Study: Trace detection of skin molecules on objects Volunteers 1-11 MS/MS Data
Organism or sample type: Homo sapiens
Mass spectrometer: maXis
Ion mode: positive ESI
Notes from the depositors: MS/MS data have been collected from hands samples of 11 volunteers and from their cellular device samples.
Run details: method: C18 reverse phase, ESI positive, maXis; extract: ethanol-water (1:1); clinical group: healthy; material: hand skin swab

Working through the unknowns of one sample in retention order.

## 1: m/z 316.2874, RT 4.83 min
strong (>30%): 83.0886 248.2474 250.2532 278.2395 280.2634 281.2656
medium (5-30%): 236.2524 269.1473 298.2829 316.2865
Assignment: Ion formula probably C18H38NO3+. Some main peaks are unassigned, so the spectrum may be mixed.

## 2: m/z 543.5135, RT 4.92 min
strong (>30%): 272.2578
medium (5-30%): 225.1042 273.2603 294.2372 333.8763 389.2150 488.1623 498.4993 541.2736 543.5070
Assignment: Ion formula probably C32H67N2O4+.

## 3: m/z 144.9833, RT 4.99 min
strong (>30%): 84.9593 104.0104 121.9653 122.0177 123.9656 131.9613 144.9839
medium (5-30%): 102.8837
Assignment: Likely inorganic or metal-containing ion.

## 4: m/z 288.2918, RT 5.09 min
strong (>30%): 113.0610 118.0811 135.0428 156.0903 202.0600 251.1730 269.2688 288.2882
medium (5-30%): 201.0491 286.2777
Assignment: Ion formula probably C17H38NO2+. Some main peaks are unassigned, so the spectrum may be mixed.

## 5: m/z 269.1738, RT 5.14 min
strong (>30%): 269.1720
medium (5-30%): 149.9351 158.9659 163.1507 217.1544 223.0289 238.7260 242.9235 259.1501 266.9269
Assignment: Ion formula probably C13H26NaO4+. Another ion of the same compound would help confirm this.

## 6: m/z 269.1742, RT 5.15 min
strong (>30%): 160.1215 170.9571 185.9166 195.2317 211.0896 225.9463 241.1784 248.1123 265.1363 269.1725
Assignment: Ion formula probably C13H26NaO4+. Another ion of the same compound would help confirm this.

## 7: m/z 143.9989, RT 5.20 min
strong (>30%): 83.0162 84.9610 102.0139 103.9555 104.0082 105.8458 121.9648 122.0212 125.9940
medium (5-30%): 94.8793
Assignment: Likely inorganic or metal-containing ion. A better scan would help confirm this.

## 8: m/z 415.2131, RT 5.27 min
strong (>30%): 119.0844 [C9H11+]
medium (5-30%): 91.0539 [C7H7+] 111.0458 120.0884 135.0812 [C9H11O+] 185.0932 282.8690 361.0304 384.1190 415.2083 [C24H31O6+ (precursor)]
Assignment: C24H31O6+; most likely C24H30O6 as [M+H]+. No structure assigned. A better scan would help confirm this.

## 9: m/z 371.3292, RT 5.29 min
strong (>30%): 268.2631 [C17H34NO+]
medium (5-30%): 211.2069 [C14H27O+] 269.2643
weak (<5%): 131.8424 181.0566 235.1717 285.8976 289.7780 323.2164 364.1926
Assignment: Composition C21H43N2O3+; not identified further. A better scan would help confirm this.

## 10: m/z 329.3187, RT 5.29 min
strong (>30%): 268.2644 [C17H34NO+ (loss of C2H7NO)] 329.3144 [C19H41N2O2+ (precursor)]
medium (5-30%): 211.2109 268.8149 269.2657
weak (<5%): 157.8645 227.2126 [C13H27N2O+] 246.0084 277.0090 289.7610
Assignment: [M+H]+ of C19H40N2O2; a weak lead is N,N-dimethyl-3-(tetradecanoylamino)propan-1-amine oxide, CCCCCCCCCCCCCC(=O)NCCC[N+](C)(C)[O-] or something close to it. A better scan would help confirm this.
Ranked candidates for C19H40N2O2 [M+H]+: N,N-dimethyl-3-(tetradecanoylamino)propan-1-amine oxide, CCCCCCCCCCCCCC(=O)NCCC[N+](C)(C)[O-] (0.66); something else (0.34)

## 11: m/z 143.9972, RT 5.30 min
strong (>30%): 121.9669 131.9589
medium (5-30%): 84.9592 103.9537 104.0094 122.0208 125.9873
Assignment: Likely inorganic or metal-containing ion.

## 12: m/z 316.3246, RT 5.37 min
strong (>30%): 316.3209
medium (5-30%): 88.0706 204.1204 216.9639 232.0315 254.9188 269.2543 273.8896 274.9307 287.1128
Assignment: Ion formula probably C19H42NO2+. A better scan would help confirm this. Some main peaks are unassigned, so the spectrum may be mixed.

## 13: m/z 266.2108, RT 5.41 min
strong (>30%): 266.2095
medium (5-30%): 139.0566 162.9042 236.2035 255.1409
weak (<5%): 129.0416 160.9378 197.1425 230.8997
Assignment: Ion formula probably C14H29NNaO2+. Another ion of the same compound would help confirm this.

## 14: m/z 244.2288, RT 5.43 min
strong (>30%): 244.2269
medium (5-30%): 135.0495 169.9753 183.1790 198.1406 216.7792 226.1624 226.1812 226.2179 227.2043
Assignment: Composition C14H30NO2+; not identified further.

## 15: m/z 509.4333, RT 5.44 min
strong (>30%): 266.2097
medium (5-30%): 109.0993 202.7982 230.0753 262.1745 264.1250 266.2529 267.2107 268.2203 [C20H28+•] 447.7455
Assignment: [2M+Na]+ of C14H29NO2; a weak lead is N-lauroylethanolamine, CCCCCCCCCCCC(=O)NCCO or something close to it. Another ion of the same compound would help confirm this.
